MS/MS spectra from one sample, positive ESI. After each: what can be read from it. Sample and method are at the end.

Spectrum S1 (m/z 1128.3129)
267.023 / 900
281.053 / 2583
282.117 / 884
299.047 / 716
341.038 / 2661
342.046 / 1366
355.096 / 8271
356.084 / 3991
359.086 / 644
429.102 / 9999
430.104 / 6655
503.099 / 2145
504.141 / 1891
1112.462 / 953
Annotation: Likely siloxane background ion. This scan alone may not settle the call. RT 25.5 min.

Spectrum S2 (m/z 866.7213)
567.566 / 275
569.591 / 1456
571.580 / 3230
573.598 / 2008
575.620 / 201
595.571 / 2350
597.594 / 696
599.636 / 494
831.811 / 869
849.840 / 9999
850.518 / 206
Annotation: Tentative composition C55H96NO6+. Some main peaks are unassigned, so the spectrum may be mixed. RT 26.0 min.

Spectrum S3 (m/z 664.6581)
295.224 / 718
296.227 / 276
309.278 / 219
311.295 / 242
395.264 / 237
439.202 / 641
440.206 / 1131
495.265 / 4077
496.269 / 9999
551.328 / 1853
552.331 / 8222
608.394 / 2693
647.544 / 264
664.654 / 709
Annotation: Tentative composition C43H86NO3+. Some main peaks are unassigned, so the spectrum may be mixed. RT 25.8 min.

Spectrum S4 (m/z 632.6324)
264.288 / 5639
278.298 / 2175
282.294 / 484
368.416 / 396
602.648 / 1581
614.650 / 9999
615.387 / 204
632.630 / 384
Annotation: Tentative composition C42H82NO2+. This scan alone may not settle the call. Some main peaks are unassigned, so the spectrum may be mixed. RT 25.2 min.

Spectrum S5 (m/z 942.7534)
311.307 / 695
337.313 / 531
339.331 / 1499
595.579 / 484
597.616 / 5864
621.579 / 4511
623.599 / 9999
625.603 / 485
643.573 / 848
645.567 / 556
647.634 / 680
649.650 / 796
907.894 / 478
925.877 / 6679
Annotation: Tentative composition C61H100NO6+. RT 26.3 min.
Peaks: m/z 595.579 C42H75O+ | m/z 597.616 C39H81O3+ | m/z 621.579 C40H77O4+ | m/z 647.634 C43H83O3+ | m/z 649.650 C43H85O3+

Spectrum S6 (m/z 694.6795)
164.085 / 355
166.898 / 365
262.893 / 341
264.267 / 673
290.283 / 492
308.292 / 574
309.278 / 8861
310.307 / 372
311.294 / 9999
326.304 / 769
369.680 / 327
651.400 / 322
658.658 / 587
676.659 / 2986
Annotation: Tentative formulas, best first: C43H88N3O3+ (56% of fragment height). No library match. RT 25.0 min.

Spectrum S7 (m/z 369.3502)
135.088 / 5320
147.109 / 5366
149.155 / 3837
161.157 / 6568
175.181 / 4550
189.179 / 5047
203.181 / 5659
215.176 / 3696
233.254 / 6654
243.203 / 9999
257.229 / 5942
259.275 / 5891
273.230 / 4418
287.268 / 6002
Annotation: Tentative composition C27H45+. This scan alone may not settle the call. Some main peaks are unassigned, so the spectrum may be mixed. RT 25.8 min.

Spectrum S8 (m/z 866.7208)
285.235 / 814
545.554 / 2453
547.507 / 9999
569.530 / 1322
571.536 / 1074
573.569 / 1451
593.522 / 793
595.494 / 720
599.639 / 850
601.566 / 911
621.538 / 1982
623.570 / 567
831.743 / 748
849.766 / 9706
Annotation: Tentative composition C55H96NO6+. RT 26.3 min.

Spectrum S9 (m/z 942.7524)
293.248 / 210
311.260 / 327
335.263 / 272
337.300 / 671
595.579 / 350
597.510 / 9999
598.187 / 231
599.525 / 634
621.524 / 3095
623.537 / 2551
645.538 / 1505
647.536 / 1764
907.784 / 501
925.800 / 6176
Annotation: Tentative composition C61H100NO6+. RT 26.1 min.
Peaks: m/z 597.510 C36H69O6+ | m/z 599.525 C36H71O6+ | m/z 621.524 C42H69O3+ | m/z 623.537 C42H71O3+ | m/z 647.536 C44H71O3+

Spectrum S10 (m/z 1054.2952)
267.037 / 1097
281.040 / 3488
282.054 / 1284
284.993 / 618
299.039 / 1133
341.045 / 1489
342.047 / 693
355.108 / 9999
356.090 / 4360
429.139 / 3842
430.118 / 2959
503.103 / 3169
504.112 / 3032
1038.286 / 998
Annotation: Likely siloxane background ion. This scan alone may not settle the call. RT 25.1 min.

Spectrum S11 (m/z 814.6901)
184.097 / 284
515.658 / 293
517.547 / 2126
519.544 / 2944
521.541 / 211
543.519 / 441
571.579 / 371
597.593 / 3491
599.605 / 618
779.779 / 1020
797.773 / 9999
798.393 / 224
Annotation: Ion formula C51H92NO6+; adduct and structure open. This scan alone may not settle the call. Some main peaks are unassigned, so the spectrum may be mixed. RT 25.8 min.

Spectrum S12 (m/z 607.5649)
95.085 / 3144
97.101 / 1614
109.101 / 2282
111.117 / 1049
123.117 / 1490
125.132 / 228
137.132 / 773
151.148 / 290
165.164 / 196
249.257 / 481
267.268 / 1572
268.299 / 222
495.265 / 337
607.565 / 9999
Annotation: Ion formula C39H75O4+; adduct and structure open. RT 25.1 min.
Peaks: m/z 95.085 C7H11+ | m/z 97.101 C7H13+ | m/z 109.101 C8H13+ | m/z 111.117 C8H15+ | m/z 123.117 C9H15+ | m/z 125.132 C9H17+ | m/z 137.132 C10H17+ | m/z 151.148 C11H19+ | m/z 165.164 C12H21+ | m/z 249.257 C18H33+ | m/z 267.268 C18H35O+ | m/z 607.565 C39H75O4+ precursor

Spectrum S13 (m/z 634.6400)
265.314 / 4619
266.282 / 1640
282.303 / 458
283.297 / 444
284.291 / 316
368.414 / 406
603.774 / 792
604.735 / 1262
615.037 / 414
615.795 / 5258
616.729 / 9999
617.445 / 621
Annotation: Tentative composition C42H82NO2+. The selected precursor is its M+2 isotope peak. RT 25.5 min.

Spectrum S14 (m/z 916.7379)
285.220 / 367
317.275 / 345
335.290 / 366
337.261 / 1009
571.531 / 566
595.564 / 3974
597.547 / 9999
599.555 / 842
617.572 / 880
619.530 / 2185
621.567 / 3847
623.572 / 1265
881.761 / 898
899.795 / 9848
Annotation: Tentative composition C59H98NO6+. RT 25.9 min.
Peaks: m/z 337.261 C20H35NO3+• | m/z 571.531 C35H71O5+ | m/z 595.564 C38H75O4+ | m/z 617.572 C37H77O6+ | m/z 619.530 C39H71O5+

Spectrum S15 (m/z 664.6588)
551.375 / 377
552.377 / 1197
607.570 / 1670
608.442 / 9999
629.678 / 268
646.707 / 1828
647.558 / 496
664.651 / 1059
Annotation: Tentative composition C43H86NO3+. This scan alone may not settle the call. Some main peaks are unassigned, so the spectrum may be mixed. RT 25.6 min.

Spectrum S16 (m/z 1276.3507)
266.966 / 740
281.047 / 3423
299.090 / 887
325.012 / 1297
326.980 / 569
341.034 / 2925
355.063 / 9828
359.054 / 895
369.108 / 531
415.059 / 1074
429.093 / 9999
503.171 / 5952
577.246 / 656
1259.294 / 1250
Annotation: Likely siloxane background ion. This scan alone may not settle the call. RT 26.2 min.

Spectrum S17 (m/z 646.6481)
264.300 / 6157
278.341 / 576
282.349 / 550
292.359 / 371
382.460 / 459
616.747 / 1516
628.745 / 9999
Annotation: Likely inorganic or metal-containing ion. This scan alone may not settle the call. RT 25.7 min.

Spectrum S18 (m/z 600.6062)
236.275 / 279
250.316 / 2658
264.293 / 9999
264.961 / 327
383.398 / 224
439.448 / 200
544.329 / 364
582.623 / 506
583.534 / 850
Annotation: Tentative composition C41H78NO+. This scan alone may not settle the call. Some main peaks are unassigned, so the spectrum may be mixed. RT 25.0 min.

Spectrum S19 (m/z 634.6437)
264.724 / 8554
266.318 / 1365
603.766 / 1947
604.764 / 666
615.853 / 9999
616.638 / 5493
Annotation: Likely inorganic or metal-containing ion. RT 25.3 min.

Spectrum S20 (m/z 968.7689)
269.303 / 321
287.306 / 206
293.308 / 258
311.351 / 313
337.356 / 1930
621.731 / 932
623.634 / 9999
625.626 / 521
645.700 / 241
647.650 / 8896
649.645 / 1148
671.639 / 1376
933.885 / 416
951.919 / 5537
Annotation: C63H102NO6+; most likely C63H98O6 as [M+NH4]+. No structure assigned. RT 26.4 min.
Peaks: m/z 623.634 C41H83O3+ | m/z 625.626 C44H81O+ | m/z 647.650 C47H83+ | m/z 649.645 C43H85O3+

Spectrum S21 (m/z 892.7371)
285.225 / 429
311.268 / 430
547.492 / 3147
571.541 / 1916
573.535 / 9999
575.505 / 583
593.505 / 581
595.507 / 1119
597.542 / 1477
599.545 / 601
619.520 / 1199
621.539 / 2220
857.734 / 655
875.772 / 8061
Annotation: Ion formula C57H98NO6+; adduct and structure open. This scan alone may not settle the call. RT 26.3 min.
Peaks: m/z 547.492 C32H67O6+ | m/z 571.541 C39H71O2+ | m/z 595.507 C40H67O3+ | m/z 597.542 C37H73O5+

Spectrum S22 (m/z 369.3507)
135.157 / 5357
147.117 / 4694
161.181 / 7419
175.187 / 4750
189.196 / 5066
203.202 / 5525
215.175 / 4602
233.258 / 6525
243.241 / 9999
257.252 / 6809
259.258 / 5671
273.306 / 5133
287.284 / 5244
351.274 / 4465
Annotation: Tentative composition C27H45+. This scan alone may not settle the call. Some main peaks are unassigned, so the spectrum may be mixed. RT 26.0 min.

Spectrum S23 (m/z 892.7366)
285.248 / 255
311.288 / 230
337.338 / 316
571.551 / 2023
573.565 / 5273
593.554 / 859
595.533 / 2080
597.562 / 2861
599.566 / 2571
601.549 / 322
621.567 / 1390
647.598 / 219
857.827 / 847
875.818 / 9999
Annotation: Ion formula C57H98NO6+; adduct and structure open. This scan alone may not settle the call. RT 26.2 min.

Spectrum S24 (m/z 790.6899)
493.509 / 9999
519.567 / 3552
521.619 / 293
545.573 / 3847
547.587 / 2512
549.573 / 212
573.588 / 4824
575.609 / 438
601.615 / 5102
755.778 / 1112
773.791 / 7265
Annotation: Ion formula C49H92NO6+; adduct and structure open. This scan alone may not settle the call. RT 26.1 min.

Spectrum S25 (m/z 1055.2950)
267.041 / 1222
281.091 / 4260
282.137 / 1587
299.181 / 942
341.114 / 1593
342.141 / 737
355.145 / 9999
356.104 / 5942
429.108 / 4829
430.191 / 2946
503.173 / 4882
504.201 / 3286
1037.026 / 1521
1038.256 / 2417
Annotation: Likely siloxane background ion. This scan alone may not settle the call. RT 25.3 min.

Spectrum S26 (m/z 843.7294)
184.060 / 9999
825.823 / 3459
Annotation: Tentative composition C49H100N2O6P+. This scan alone may not settle the call. RT 25.1 min.

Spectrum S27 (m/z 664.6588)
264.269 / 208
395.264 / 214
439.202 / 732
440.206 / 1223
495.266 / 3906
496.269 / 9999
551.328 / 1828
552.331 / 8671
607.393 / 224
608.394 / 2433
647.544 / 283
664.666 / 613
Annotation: Tentative composition C43H86NO3+. Some main peaks are unassigned, so the spectrum may be mixed. RT 25.6 min.

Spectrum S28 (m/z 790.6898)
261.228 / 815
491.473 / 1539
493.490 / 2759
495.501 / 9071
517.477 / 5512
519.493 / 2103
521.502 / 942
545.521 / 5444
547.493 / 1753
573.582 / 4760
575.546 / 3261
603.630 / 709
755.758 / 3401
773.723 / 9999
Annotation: Ion formula C49H92NO6+; adduct and structure open. This scan alone may not settle the call. RT 26.3 min.

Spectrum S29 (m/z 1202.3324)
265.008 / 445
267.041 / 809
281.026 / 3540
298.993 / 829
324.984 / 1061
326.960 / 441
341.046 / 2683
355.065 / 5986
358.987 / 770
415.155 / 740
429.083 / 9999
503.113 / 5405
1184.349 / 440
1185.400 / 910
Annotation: Likely siloxane background ion. This scan alone may not settle the call. RT 25.9 min.

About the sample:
Organism: Homo sapiens
Mass spectrometer: LTQ Velos ETD
Study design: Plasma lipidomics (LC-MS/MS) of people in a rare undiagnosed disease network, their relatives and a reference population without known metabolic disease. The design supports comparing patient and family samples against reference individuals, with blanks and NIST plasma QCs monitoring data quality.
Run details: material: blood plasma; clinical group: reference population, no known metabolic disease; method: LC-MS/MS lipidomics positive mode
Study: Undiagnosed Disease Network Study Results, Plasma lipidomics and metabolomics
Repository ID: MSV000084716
